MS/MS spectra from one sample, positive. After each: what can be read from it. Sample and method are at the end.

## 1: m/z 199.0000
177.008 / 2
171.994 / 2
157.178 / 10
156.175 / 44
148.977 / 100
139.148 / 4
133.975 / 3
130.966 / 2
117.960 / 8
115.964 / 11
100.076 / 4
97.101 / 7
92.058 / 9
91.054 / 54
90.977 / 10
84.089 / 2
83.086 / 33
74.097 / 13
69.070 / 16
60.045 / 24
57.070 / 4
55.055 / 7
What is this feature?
Not annotated. RT = 708 s

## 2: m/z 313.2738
313.273 / 100 [C19H37O3+ (precursor)]
279.944 / 8
218.869 / 11
109.101 / 8 [C8H13+]
97.101 / 7 [C7H13+]
95.086 / 12 [C7H11+]
85.101 / 26 [C6H13+]
83.086 / 8 [C6H11+]
81.070 / 11 [C6H9+]
71.086 / 51 [C5H11+]
67.055 / 6 [C5H7+]
57.070 / 54 [C4H9+]
57.034 / 12 [C3H5O+]
Best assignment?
Probably MG 16:0, C19H38O4, as [M+H-H2O]+. RT = 520 s

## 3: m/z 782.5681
599.501 / 6 [C37H68NaO4+]
339.304 / 4 [C25H39+]
307.733 / 5
185.076 / 6
184.074 / 79
155.075 / 4
146.982 / 100 [C2H5NaO4P+]
109.101 / 5 [C8H13+]
95.086 / 14 [C7H11+]
86.097 / 56 [C5H12N+]
85.102 / 5 [C6H13+]
71.086 / 3
71.073 / 4
57.071 / 8 [C4H9+]
Best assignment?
Likely formula C42H82NO8P ([M+Na]+, ion C42H82NNaO8P+). RT = 531 s

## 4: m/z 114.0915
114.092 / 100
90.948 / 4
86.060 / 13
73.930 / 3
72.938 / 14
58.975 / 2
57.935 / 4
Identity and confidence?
Likely formula C6H11NO ([M+H]+, ion C6H12NO+). RT = 607 s

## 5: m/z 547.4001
506.335 / 8
442.998 / 8
433.943 / 7
405.444 / 8
352.999 / 7
305.138 / 74 [C17H21O5+]
193.013 / 100 [C9H5O5+]
71.086 / 18 [C5H11+]
70.022 / 6
57.070 / 17 [C4H9+]
50.904 / 7
Which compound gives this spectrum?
Likely formula C33H54O6 ([M+H]+, ion C33H55O6+). Class: Benzene and substituted derivatives. RT = 611 s.
Structure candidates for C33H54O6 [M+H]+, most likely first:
- 30% Tris(2-ethylhexyl)trimellitate, CCCCC(CC)COC(=O)c1ccc(C(=O)OCC(CC)CCCC)c(C(=O)OCC(CC)CCCC)c1
- 12% tris(6-methylheptyl) benzene-1,2,4-tricarboxylate, CC(C)CCCCCOC(=O)c1ccc(C(=O)OCCCCCC(C)C)c(C(=O)OCCCCCC(C)C)c1
- 11% trioctyl benzene-1,2,4-tricarboxylate, CCCCCCCCOC(=O)c1ccc(C(=O)OCCCCCCCC)c(C(=O)OCCCCCCCC)c1
- 4% tris(2-ethylhexyl) benzene-1,2,3-tricarboxylate, CCCCC(CC)COC(=O)c1cccc(C(=O)OCC(CC)CCCC)c1C(=O)OCC(CC)CCCC
- 4% tris(6-methylheptyl) benzene-1,2,3-tricarboxylate, CC(C)CCCCCOC(=O)c1cccc(C(=O)OCCCCCC(C)C)c1C(=O)OCCCCCC(C)C
- 39% not listed

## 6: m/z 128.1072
128.107 / 100 [C7H14NO+ (precursor)]
118.968 / 14
116.973 / 1
104.952 / 2
100.076 / 6 [C5H10NO+ (loss of C2H4)]
87.092 / 1
87.019 / 2
86.941 / 2
86.097 / 2 [C5H12N+ (loss of C2H2O)]
86.060 / 1 [C4H8NO+ (loss of C3H6)]
83.061 / 1
69.070 / 25 [C5H9+ (loss of C2H5NO)]
67.054 / 1
60.045 / 24 [C2H6NO+ (loss of C5H8)]
59.931 / 16
59.061 / 2
58.066 / 8 [C3H8N+ (loss of C4H6O)]
55.935 / 2
55.055 / 1 [C4H7+ (loss of C3H7NO)]
Which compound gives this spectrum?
Tentative composition C7H14NO+. RT = 703 s

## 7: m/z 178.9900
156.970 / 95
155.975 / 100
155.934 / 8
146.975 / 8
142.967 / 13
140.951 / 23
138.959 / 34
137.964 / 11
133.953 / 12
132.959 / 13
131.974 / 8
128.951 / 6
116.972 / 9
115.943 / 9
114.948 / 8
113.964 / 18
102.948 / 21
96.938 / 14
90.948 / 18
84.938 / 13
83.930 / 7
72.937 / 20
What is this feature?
Reads as inorganic or metal-containing ion. RT = 714 s

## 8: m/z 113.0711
113.071 / 100 [C5H9N2O+ (precursor)]
96.081 / 3
95.060 / 1
95.024 / 1
90.948 / 6
90.001 / 1
84.064 / 2
83.061 / 67 [C4H7N2+ (loss of CH2O)]
73.065 / 4 [C4H9O+ (loss of CN2)]
72.938 / 17
72.081 / 18
71.941 / 1
71.930 / 3
71.069 / 2
71.061 / 1
70.065 / 2
70.048 / 1
69.045 / 41 [C3H5N2+ (loss of C2H4O)]
60.045 / 8 [C2H6NO+ (loss of C3H3N)]
59.061 / 5 [C2H7N2+ (loss of C3H2O)]
56.050 / 1
55.055 / 6 [C4H7+ (loss of CH2N2O)]
What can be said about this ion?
Likely formula C5H8N2O ([M+H]+, ion C5H9N2O+). RT = 706 s.
Structure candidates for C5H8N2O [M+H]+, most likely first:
- 17% OCCn1ccnc1
- 83% not listed

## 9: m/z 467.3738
467.373 / 76 [C28H51O5+ (precursor)]
404.060 / 6
390.383 / 6
384.051 / 6
210.898 / 6
184.074 / 5
173.118 / 25 [C9H17O3+]
129.150 / 6
110.105 / 6
109.102 / 100 [C8H13+]
97.101 / 5 [C7H13+]
95.086 / 38 [C7H11+]
85.102 / 22 [C6H13+]
83.086 / 11 [C6H11+]
81.070 / 31 [C6H9+]
71.086 / 23 [C5H11+]
71.050 / 5 [C4H7O+]
67.055 / 63 [C5H7+]
61.003 / 5
57.070 / 32 [C4H9+]
Best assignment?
Tentative composition C28H51O5+. RT = 535 s

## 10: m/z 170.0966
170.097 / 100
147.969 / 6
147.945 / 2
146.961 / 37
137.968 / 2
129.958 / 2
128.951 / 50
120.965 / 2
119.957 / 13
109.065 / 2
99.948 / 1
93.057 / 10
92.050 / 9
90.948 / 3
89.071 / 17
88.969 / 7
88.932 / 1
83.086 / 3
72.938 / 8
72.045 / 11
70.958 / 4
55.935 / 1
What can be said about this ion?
Composition C12H12N+; not identified further. Much of the strong signal is not assigned to this ion. RT = 553 s

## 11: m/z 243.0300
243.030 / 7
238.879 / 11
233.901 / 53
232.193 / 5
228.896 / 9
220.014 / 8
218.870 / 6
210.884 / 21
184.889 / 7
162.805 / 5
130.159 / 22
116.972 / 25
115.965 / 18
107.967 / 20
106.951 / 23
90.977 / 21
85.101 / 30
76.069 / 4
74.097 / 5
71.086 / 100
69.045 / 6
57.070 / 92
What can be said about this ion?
Low-mass fragments fit 69.045 C3H5N2+. RT = 708 s

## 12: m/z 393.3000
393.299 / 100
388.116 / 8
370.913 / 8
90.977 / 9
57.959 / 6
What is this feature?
Tentative composition C24H41O4+. RT = 706 s

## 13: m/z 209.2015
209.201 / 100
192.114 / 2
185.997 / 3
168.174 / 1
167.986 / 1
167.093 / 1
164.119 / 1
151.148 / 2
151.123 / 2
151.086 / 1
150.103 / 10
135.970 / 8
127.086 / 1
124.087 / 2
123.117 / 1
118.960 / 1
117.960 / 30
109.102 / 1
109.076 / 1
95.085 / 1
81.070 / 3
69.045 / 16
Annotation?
Low-mass fragments fit 151.148 C11H19+, 151.123 C9H15N2+, 81.070 C6H9+, 69.045 C3H5N2+. RT = 708 s

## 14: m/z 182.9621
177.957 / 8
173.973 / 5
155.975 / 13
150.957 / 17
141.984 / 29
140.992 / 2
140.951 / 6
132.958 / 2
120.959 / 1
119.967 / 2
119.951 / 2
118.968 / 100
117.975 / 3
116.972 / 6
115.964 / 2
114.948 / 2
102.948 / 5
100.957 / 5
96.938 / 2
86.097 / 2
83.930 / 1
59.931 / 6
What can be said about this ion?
Reads as inorganic or metal-containing ion. RT = 516 s

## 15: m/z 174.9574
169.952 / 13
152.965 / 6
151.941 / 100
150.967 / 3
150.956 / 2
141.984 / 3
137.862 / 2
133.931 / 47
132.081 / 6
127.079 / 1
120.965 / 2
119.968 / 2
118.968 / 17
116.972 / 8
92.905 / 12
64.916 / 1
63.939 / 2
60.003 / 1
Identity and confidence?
Reads as inorganic or metal-containing ion. RT = 517 s

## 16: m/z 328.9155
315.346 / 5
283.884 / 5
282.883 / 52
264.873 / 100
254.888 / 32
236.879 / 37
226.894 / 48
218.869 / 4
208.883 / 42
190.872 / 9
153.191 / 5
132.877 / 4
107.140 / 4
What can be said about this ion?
Reads as inorganic or metal-containing ion. RT = 718 s

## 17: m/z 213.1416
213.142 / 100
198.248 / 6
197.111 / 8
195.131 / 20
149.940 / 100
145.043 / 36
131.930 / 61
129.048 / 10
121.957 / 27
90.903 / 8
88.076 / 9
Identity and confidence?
Losses from the precursor: H2O to 195.131. RT = 550 s

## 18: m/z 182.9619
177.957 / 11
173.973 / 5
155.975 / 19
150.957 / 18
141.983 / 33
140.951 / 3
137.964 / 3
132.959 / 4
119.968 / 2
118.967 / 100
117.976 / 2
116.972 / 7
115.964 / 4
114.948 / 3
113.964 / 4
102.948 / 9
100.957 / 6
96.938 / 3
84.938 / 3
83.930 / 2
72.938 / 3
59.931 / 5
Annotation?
Reads as inorganic or metal-containing ion. RT = 709 s

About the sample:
Source: Mus musculus
MS platform: Q Exactive
Sex: female
Material: adrenal gland
Method: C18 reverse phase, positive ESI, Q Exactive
Extract: methanol-water (1:1)
Study: ABX 3D Mouse Plates 17-21
Keywords: Antibiotics, mouse models
